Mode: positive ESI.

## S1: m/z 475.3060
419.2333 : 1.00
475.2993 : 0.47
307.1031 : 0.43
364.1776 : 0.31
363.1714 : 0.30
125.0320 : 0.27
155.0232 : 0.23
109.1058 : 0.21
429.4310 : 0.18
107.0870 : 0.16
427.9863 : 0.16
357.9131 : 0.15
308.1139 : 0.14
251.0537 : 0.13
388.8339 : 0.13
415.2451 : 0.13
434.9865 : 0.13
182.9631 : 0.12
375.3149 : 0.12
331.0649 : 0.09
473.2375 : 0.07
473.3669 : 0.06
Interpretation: Ion formula probably C28H44O4P+. A better scan would help confirm this. Elutes at 490 s.

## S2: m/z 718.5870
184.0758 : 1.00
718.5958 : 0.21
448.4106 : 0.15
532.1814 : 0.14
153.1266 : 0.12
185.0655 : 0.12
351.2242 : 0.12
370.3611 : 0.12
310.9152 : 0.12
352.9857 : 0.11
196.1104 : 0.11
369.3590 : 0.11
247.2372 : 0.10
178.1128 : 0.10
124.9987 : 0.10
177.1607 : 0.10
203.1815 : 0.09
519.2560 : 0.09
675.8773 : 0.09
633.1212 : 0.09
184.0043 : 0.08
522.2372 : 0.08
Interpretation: A weak lead: PC O-32:1, C40H80NO7P, [M+H]+. A better scan would help confirm this. Estimated probability 0.61. Elutes at 491 s.
Fragment ions: 203.1815: C15H23+; 196.1104: C7H19NO3P+; 153.1266: C10H17O+; 124.9987: C2H6O4P+

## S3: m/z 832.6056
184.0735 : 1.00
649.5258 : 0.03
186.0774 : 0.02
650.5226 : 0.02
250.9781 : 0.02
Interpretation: A weak lead: PS 39:1, C45H86NO10P, [M+H]+. A better scan would help confirm this. Estimated probability 0.60. Elutes at 501 s.
Fragment ions: 184.0735: C5H15NO4P+

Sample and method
Sample origin: Homo sapiens
Mass spectrometer: maXis
Study design: Cultures of human cells and their media were analysed by LC-MS on a maXis instrument.
Preparation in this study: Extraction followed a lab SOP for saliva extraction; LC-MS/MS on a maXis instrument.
Method: maXis
Material: cell culture
Data set: Human cell cultures
Accession: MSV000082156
